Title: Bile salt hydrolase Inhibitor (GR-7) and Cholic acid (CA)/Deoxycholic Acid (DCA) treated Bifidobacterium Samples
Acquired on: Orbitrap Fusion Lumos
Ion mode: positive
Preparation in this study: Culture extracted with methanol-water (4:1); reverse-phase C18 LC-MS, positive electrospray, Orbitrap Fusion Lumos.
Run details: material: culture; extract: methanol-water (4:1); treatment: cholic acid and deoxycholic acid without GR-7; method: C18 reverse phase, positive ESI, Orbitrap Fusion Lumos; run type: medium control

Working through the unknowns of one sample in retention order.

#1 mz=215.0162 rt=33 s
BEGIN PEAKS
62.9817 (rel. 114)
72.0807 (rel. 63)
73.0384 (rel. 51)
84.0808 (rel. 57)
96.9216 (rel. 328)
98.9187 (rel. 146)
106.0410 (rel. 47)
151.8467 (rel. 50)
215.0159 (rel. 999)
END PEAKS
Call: Reads as inorganic or metal-containing ion. (p = 0.80)

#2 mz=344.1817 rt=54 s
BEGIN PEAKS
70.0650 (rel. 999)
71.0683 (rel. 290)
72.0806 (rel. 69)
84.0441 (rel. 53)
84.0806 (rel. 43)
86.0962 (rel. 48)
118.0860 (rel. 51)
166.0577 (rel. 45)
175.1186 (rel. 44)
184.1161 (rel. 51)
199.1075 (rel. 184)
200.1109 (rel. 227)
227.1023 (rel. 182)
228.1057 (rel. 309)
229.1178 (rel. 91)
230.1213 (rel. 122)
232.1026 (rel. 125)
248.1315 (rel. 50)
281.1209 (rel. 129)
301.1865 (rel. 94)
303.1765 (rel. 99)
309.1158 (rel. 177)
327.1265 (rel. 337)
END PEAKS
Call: Ion C15H26N3O6+, likely [M+H]+ of C15H25N3O6; structure open.

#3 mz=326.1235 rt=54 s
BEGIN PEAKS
69.0333 (rel. 105) "C4H5O+"
70.0650 (rel. 46) "C4H8N+"
85.0282 (rel. 78) "C4H5O2+"
87.0313 (rel. 93)
91.0540 (rel. 108) "C7H7+"
95.0489 (rel. 154) "C6H7O+"
97.0282 (rel. 182) "C5H5O2+"
107.0489 (rel. 251) "C7H7O+"
112.0391 (rel. 96) "C5H6NO2+"
119.0489 (rel. 314) "C8H7O+"
121.0646 (rel. 103) "C8H9O+"
123.0438 (rel. 466) "C7H7O2+"
127.0387 (rel. 129) "C6H7O3+"
136.0755 (rel. 455) "C8H10NO+"
138.0548 (rel. 64) "C7H8NO2+"
143.0574 (rel. 78)
144.0653 (rel. 135) "C6H10NO3+"
146.0598 (rel. 101) "C9H8NO+"
147.0438 (rel. 196) "C9H7O2+"
148.0755 (rel. 494) "C9H10NO+"
160.0755 (rel. 105) "C10H10NO+"
161.0680 (rel. 88)
165.0544 (rel. 507) "C9H9O3+"
178.0861 (rel. 61) "C10H12NO2+"
182.0810 (rel. 401) "C9H12NO3+"
184.0602 (rel. 45) "C8H10NO4+"
194.0809 (rel. 209) "C10H12NO3+"
202.0707 (rel. 44) "C8H12NO5+"
214.0860 (rel. 72) "C13H12NO2+"
260.0916 (rel. 95) "C14H14NO4+ (CH6O3 lost)"
262.1071 (rel. 116) "C14H16NO4+ (CH2O2 + H2O lost)"
280.1177 (rel. 791) "C14H18NO5+ (CH2O2 lost)"
298.1285 (rel. 57) "C14H20NO6+ (CO lost)"
303.1761 (rel. 62)
308.1126 (rel. 999) "C15H18NO6+ (H2O lost)"
326.1233 (rel. 782) "precursor"
END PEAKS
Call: [M+H-H2O]+ of C15H21NO8; probably N-Fructosyl tyrosine, O=C(O)C(Cc1ccc(O)cc1)NCC1(O)OC(CO)C(O)C1O or a near isomer. Likely class: Carboxylic acids and derivatives. (p = 0.72).
Chance of each structure for C15H21NO8 [M+H-H2O]+: 0.25 N-Fructosyl tyrosine, O=C(O)C(Cc1ccc(O)cc1)NCC1(O)OC(CO)C(O)C1O; 0.12 N-(1-deoxy-fructopyranos-1-yl)-tyrosine betaine, O=C(O)C(Cc1ccc(O)cc1)NCC1(O)OCC(O)C(O)C1O; 0.08 O=C(O)C(Cc1ccc(O)cc1)NCC(=O)C(O)C(O)C(O)CO; 0.07 O=C(O)C(Cc1ccc(O)cc1)NC1(CO)OC(CO)C(O)C1O; 0.48 none of these

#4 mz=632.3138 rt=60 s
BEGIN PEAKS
84.0442 (rel. 737) "C4H6NO+"
84.0806 (rel. 267) "C5H10N+"
86.0962 (rel. 365) "C5H12N+"
97.0286 (rel. 149) "C5H5O2+"
102.0548 (rel. 777) "C4H8NO2+"
112.0505 (rel. 244) "C4H6N3O+"
129.1021 (rel. 375) "C6H13N2O+"
130.0498 (rel. 374) "C5H8NO3+"
136.0615 (rel. 284) "C5H6N5+"
148.0603 (rel. 669) "C5H10NO4+"
152.0565 (rel. 350) "C5H6N5O+"
157.8706 (rel. 87)
163.8092 (rel. 93)
197.1283 (rel. 562) "C10H17N2O2+"
213.0866 (rel. 102) "C9H13N2O4+"
225.1232 (rel. 362) "C11H17N2O3+"
241.0817 (rel. 351) "C10H13N2O5+"
259.0923 (rel. 999) "C10H15N2O6+"
277.1028 (rel. 412) "C10H17N2O7+"
326.1721 (rel. 165) "C17H26O6+•"
346.0239 (rel. 94)
347.9324 (rel. 87)
354.1658 (rel. 898) "C16H24N3O6+"
356.3325 (rel. 95)
371.1935 (rel. 128) "C18H29NO7+•"
483.2097 (rel. 156)
501.2194 (rel. 459) "C21H33N4O10+"
503.1259 (rel. 124)
526.0607 (rel. 110)
632.3207 (rel. 342)
END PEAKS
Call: Ion formula probably C27H46N5O12+. (p = 0.59)

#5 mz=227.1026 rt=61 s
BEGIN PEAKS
70.0651 (rel. 999) "C4H8N+"
84.0443 (rel. 442) "C4H6NO+"
116.0706 (rel. 82) "C5H10NO2+"
125.0710 (rel. 81) "C6H9N2O+"
141.1022 (rel. 42) "C7H13N2O+ (C3H2O3 lost)"
181.0973 (rel. 480) "C9H13N2O2+ (CH2O2 lost)"
209.0923 (rel. 568) "C10H13N2O3+ (H2O lost)"
227.1031 (rel. 61) "precursor"
END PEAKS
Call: [M+H]+ of C10H14N2O4; a weak lead is Cyclo(Pro-Glu), O=C(O)CCC1NC(=O)C2CCCN2C1=O or something close to it. Likely class: Carboxylic acids and derivatives. (p = 0.63).
Chance of each structure for C10H14N2O4 [M+H]+: 0.63 Cyclo(Pro-Glu), O=C(O)CCC1NC(=O)C2CCCN2C1=O; 0.04 CC(C(=O)O)N1CC(=O)N2CCCC2C1=O; 0.33 none of these

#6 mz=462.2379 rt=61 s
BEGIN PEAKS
70.0652 (rel. 574) "C4H8N+"
71.0685 (rel. 121)
82.0652 (rel. 55) "C5H8N+"
84.0808 (rel. 272) "C5H10N+"
85.0842 (rel. 78)
99.0553 (rel. 68) "C4H7N2O+"
101.1074 (rel. 48) "C5H13N2+"
127.0867 (rel. 344) "C6H11N2O+"
128.0901 (rel. 124)
129.1024 (rel. 265) "C6H13N2O+"
130.0864 (rel. 142) "C6H12NO2+"
130.1058 (rel. 106)
131.0897 (rel. 59)
147.1129 (rel. 241) "C6H15N2O2+"
148.1164 (rel. 86)
191.0852 (rel. 300)
192.0885 (rel. 135)
219.0800 (rel. 74)
220.0830 (rel. 44) "C9H10N5O2+"
226.1553 (rel. 166) "C11H20N3O2+"
227.1587 (rel. 184)
244.1658 (rel. 858) "C11H22N3O3+"
245.1691 (rel. 999)
253.1377 (rel. 42)
316.2063 (rel. 54)
326.1906 (rel. 58)
372.2203 (rel. 60)
398.2406 (rel. 72) "C18H32N5O5+ (CH4OS lost)"
399.2435 (rel. 779)
END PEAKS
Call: Ion C19H36N5O6S+, likely [M+H]+ of C19H35N5O6S; structure open. Likely class: Polypeptides. (p = 0.93)

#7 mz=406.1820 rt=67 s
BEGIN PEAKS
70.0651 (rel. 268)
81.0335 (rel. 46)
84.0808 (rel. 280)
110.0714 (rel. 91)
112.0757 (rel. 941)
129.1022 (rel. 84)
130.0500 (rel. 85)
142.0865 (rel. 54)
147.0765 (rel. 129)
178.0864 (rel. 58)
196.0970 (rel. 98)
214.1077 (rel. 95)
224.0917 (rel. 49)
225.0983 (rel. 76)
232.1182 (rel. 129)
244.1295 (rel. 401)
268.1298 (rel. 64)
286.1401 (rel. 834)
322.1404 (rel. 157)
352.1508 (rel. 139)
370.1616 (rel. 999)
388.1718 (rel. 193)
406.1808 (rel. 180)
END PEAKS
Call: Losses from the precursor: H2O to 388.1718, 2 H2O to 370.1616, 3 H2O to 352.1508, C6H10O5 to 244.1295. Small ions: 147.0765 C5H11N2O3+, 142.0865 C7H12NO2+, 130.0500 C5H8NO3+, 129.1022 C6H13N2O+, 112.0757 C6H10NO+, 110.0714 C5H8N3+, 84.0808 C5H10N+, 70.0651 C4H8N+. Possible markers: 84.0808 (lysine or pipecolate immonium), 70.0651 (proline immonium). Formula: undetermined. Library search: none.

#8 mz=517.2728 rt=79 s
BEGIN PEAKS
70.0287 (rel. 18) "C3H4NO+"
70.0649 (rel. 81) "C4H8N+"
84.0806 (rel. 219) "C5H10N+"
86.0962 (rel. 63) "C5H12N+"
101.1072 (rel. 21) "C5H13N2+"
112.0866 (rel. 51) "C5H10N3+"
115.0864 (rel. 27) "C5H11N2O+"
129.1020 (rel. 267) "C6H13N2O+"
130.0860 (rel. 22) "C6H12NO2+"
133.0607 (rel. 21) "C4H9N2O3+"
140.0817 (rel. 20) "C6H10N3O+"
147.1129 (rel. 20) "C6H15N2O2+"
197.1648 (rel. 19) "C11H21N2O+"
199.1186 (rel. 22) "C8H15N4O2+"
225.1708 (rel. 26) "C11H21N4O+"
240.1341 (rel. 20) "C11H18N3O3+"
242.1863 (rel. 27) "C12H24N3O2+"
246.1450 (rel. 24)
255.1085 (rel. 64) "C10H15N4O4+"
258.1447 (rel. 54) "C11H20N3O4+"
259.1288 (rel. 22) "C11H19N2O5+"
272.1352 (rel. 66) "C10H18N5O4+"
276.1554 (rel. 112) "C11H22N3O5+"
304.1390 (rel. 22) "C13H22NO7+"
357.2241 (rel. 19) "C15H29N6O4+"
371.2291 (rel. 19)
385.2198 (rel. 67) "C16H29N6O5+"
389.2392 (rel. 40) "C17H33N4O6+"
402.2460 (rel. 53) "C16H32N7O5+"
403.2299 (rel. 26) "C16H31N6O6+"
428.2625 (rel. 22)
472.2516 (rel. 21) "C19H34N7O7+ (CH3NO lost)"
483.2188 (rel. 24)
499.3251 (rel. 27)
500.2467 (rel. 240) "C20H34N7O8+ (NH3 lost)"
517.2730 (rel. 999) "precursor"
END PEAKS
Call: Ion C20H37N8O8+, likely [M+H]+ of C20H36N8O8; structure open. (p = 0.75)

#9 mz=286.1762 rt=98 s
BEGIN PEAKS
70.0650 (rel. 452) "C4H8N+"
72.0807 (rel. 437) "C4H10N+"
116.0705 (rel. 999) "C5H10NO2+"
143.1179 (rel. 220) "C7H15N2O+"
169.1336 (rel. 75) "C9H17N2O+"
171.1128 (rel. 131) "C8H15N2O2+"
187.1078 (rel. 173) "C8H15N2O3+ (C5H9NO lost)"
END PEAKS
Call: [M+H]+ of C13H23N3O4; a weak lead is Ala-Val-Pro, CC(N)C(=O)NC(C(=O)N1CCCC1C(=O)O)C(C)C or something close to it. Likely class: Carboxylic acids and derivatives. (p = 0.51).
Chance of each structure for C13H23N3O4 [M+H]+: 0.51 Ala-Val-Pro, CC(N)C(=O)NC(C(=O)N1CCCC1C(=O)O)C(C)C; 0.04 Val-Ala-Pro, CC(NC(=O)C(N)C(C)C)C(=O)N1CCCC1C(=O)O; 0.04 CC(C)CC(N)C(=O)NCC(=O)N1CCCC1C(=O)O; 0.41 none of these

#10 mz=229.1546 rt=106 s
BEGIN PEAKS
70.0650 (rel. 999) "C4H8N+"
71.0684 (rel. 504)
END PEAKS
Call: Ion formula probably C11H21N2O3+. Likely class: Carboxylic acids and derivatives. Possibly formed in the source. (p = 0.83)

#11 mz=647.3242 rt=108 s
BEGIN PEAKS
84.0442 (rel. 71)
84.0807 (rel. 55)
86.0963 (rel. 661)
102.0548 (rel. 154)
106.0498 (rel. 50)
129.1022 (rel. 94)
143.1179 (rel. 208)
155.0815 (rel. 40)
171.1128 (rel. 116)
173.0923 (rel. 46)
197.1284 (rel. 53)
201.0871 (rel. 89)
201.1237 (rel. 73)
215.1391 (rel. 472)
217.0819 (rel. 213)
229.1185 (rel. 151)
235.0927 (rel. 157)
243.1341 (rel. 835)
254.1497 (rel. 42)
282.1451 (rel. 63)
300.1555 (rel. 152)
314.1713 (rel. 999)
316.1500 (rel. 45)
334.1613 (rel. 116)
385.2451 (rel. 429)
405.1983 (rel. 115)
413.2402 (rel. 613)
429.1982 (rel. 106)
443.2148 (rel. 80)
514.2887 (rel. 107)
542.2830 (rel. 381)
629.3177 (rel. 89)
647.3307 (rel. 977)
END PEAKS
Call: Small ions: 171.1128 C8H15N2O2+, 143.1179 C7H15N2O+, 129.1022 C6H13N2O+, 106.0498 C3H8NO3+, 102.0548 C4H8NO2+, 86.0963 C5H12N+, 84.0807 C5H10N+, 84.0442 C4H6NO+. Possible markers: 86.0963 (leucine or isoleucine immonium). Formula: undetermined. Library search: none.

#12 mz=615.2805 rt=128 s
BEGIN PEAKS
84.0442 (rel. 90) "C4H6NO+"
84.0806 (rel. 272) "C5H10N+"
129.1021 (rel. 490) "C6H13N2O+"
130.1055 (rel. 87)
139.0863 (rel. 55) "C7H11N2O+"
150.0582 (rel. 115) "C5H12NO2S+"
152.0540 (rel. 138)
177.1022 (rel. 46) "C10H13N2O+"
181.0970 (rel. 87) "C9H13N2O2+"
195.1128 (rel. 87) "C10H15N2O2+"
205.0970 (rel. 78) "C11H13N2O2+"
209.0920 (rel. 139) "C10H13N2O3+"
222.1235 (rel. 172) "C11H16N3O2+"
223.1269 (rel. 51)
240.1342 (rel. 197) "C11H18N3O3+"
241.1375 (rel. 58)
242.1408 (rel. 44)
247.1109 (rel. 779)
248.1139 (rel. 534) "C11H14N5O2+"
249.1068 (rel. 999)
286.1396 (rel. 61) "C12H20N3O5+"
323.1708 (rel. 49) "C15H23N4O4+"
351.1660 (rel. 154) "C16H23N4O5+"
352.1691 (rel. 60)
353.1722 (rel. 53)
360.1398 (rel. 60) "C14H22N3O8+"
369.1769 (rel. 266) "C16H25N4O6+"
370.1799 (rel. 93)
371.1821 (rel. 114) "C18H23N6O3+"
378.1538 (rel. 55)
599.2730 (rel. 57)
END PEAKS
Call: Ion C26H43N6O9S+, likely [M+H]+ of C26H42N6O9S; structure open. Likely class: Polypeptides. (p = 0.90).
Chance of each structure for C26H42N6O9S [M+H]+: 0.20 CSCCC(NC(=O)C1CCCN1C(=O)C(CCC(=O)O)NC(=O)C(CCCCN)NC(=O)C1CCC(=O)N1)C(=O)O (in silico); 0.80 none of these

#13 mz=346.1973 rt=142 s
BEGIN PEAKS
69.0698 (rel. 54) "C5H9+"
72.0807 (rel. 421) "C4H10N+"
86.0964 (rel. 999) "C5H12N+"
175.1191 (rel. 54)
185.1650 (rel. 898) "C10H21N2O+"
213.1600 (rel. 325) "C11H21N2O2+"
233.1134 (rel. 121) "C9H17N2O5+"
247.1292 (rel. 65) "C10H19N2O5+ (C5H9NO lost)"
END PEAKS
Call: Ion C15H28N3O6+, likely [M+H]+ of C15H27N3O6; structure open. Likely class: Polypeptides. (p = 0.98).
Chance of each structure for C15H27N3O6 [M+H]+: 0.30 Leu-Val-Asp, CC(C)CC(N)C(=O)NC(C(=O)NC(CC(=O)O)C(=O)O)C(C)C; 0.10 Ile-Val-Asp, CCC(C)C(N)C(=O)NC(C(=O)NC(CC(=O)O)C(=O)O)C(C)C; 0.60 none of these

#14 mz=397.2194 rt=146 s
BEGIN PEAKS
83.0601 (rel. 53) "C4H7N2+"
84.0806 (rel. 68) "C5H10N+"
86.0962 (rel. 52) "C5H12N+"
93.0445 (rel. 50) "C5H5N2+"
95.0601 (rel. 44) "C5H7N2+"
110.0710 (rel. 999) "C5H8N3+"
129.1019 (rel. 67) "C6H13N2O+"
138.0660 (rel. 53) "C6H8N3O+"
147.0762 (rel. 62) "C5H11N2O3+"
155.0925 (rel. 64) "C6H11N4O+"
156.0764 (rel. 237) "C6H10N3O2+"
178.1336 (rel. 172) "C10H16N3+"
223.1549 (rel. 445) "C11H19N4O+"
231.1235 (rel. 54) "C12H15N4O+"
242.1497 (rel. 57) "C11H20N3O3+"
243.1337 (rel. 46) "C11H19N2O4+"
249.0979 (rel. 46) "C11H13N4O3+"
251.1498 (rel. 412) "C12H19N4O2+"
260.1601 (rel. 91) "C11H22N3O4+"
266.1243 (rel. 100) "C11H16N5O3+"
269.1604 (rel. 73) "C12H21N4O3+"
397.2190 (rel. 468) "precursor"
END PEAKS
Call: [M+H]+ of C17H28N6O5; a weak lead is CC(C)CC(NC(=O)C(N)Cc1cnc[nH]1)C(=O)NC(CCC(N)=O)C(=O)O or something close to it. Likely class: Polypeptides. (p = 0.51).
Chance of each structure for C17H28N6O5 [M+H]+: 0.06 CC(C)CC(NC(=O)C(N)Cc1cnc[nH]1)C(=O)NC(CCC(N)=O)C(=O)O; 0.04 CCC(C)C(NC(=O)C(N)Cc1cnc[nH]1)C(=O)NC(CCC(N)=O)C(=O)O; 0.90 none of these

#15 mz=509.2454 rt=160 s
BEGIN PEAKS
86.0962 (rel. 665) "C5H12N+"
128.1068 (rel. 939) "C7H14NO+"
130.0497 (rel. 183) "C5H8NO3+"
164.1072 (rel. 89) "C10H14NO+"
183.1126 (rel. 228) "C9H15N2O2+"
194.1176 (rel. 96) "C11H16NO2+"
199.0713 (rel. 103) "C8H11N2O4+"
200.0551 (rel. 97) "C8H10NO5+"
207.1125 (rel. 93) "C11H15N2O2+"
211.1075 (rel. 118) "C10H15N2O3+"
212.1277 (rel. 112) "C11H18NO3+"
216.0977 (rel. 238) "C8H14N3O4+"
217.0818 (rel. 367) "C8H13N2O5+"
224.1388 (rel. 112) "C11H18N3O2+"
228.1342 (rel. 304) "C10H18N3O3+"
230.1384 (rel. 161) "C11H20NO4+"
234.1081 (rel. 248) "C8H16N3O5+"
252.1340 (rel. 235) "C12H18N3O3+"
270.1444 (rel. 460) "C12H20N3O4+"
278.1500 (rel. 115) "C14H20N3O3+"
326.1710 (rel. 168) "C15H24N3O5+"
329.1816 (rel. 257) "C14H25N4O5+"
330.1655 (rel. 131) "C14H24N3O6+"
336.1550 (rel. 178)
347.1922 (rel. 395) "C14H27N4O6+"
353.1813 (rel. 157) "C15H29O9+"
354.1657 (rel. 376)
371.1924 (rel. 350) "C16H27N4O6+"
372.1763 (rel. 405) "C16H26N3O7+"
389.2029 (rel. 999) "C16H29N4O7+"
425.2028 (rel. 348) "C19H29N4O7+ (CH8O4 lost)"
455.2134 (rel. 475) "C20H31N4O8+ (3 H2O lost)"
456.1972 (rel. 545) "C20H30N3O9+ (2 H2O + NH3 lost)"
473.2242 (rel. 172) "C20H33N4O9+ (2 H2O lost)"
491.2340 (rel. 140) "C20H35N4O10+ (H2O lost)"
509.2461 (rel. 407) "precursor"
END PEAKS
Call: Ion formula probably C20H37N4O11+. (p = 0.66)

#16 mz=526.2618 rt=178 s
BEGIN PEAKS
86.0964 (rel. 227) "C5H12N+"
87.0998 (rel. 66)
110.0713 (rel. 999) "C5H8N3+"
111.0683 (rel. 47)
111.0747 (rel. 262)
156.0769 (rel. 53) "C6H10N3O2+"
187.0715 (rel. 41) "C7H11N2O4+"
209.1035 (rel. 91) "C9H13N4O2+"
210.1068 (rel. 53)
227.1141 (rel. 463) "C9H15N4O3+"
228.1174 (rel. 264)
392.2122 (rel. 85)
398.2231 (rel. 99) "C14H32N5O8+"
410.2230 (rel. 75) "C15H32N5O8+"
420.2076 (rel. 105) "C16H30N5O8+"
438.2179 (rel. 213)
509.2550 (rel. 715)
END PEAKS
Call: [M+H]+ of C22H35N7O8; a weak lead is CC(C)CC(NC(=O)CNC(=O)C(N)CCC(=O)O)C(=O)NC(Cc1cnc[nH]1)C(=O)NC(C)C(=O)O or something close to it. Likely class: Polypeptides. (p = 0.52).
Chance of each structure for C22H35N7O8 [M+H]+: 0.11 CC(C)CC(NC(=O)CNC(=O)C(N)CCC(=O)O)C(=O)NC(Cc1cnc[nH]1)C(=O)NC(C)C(=O)O; 0.89 none of these
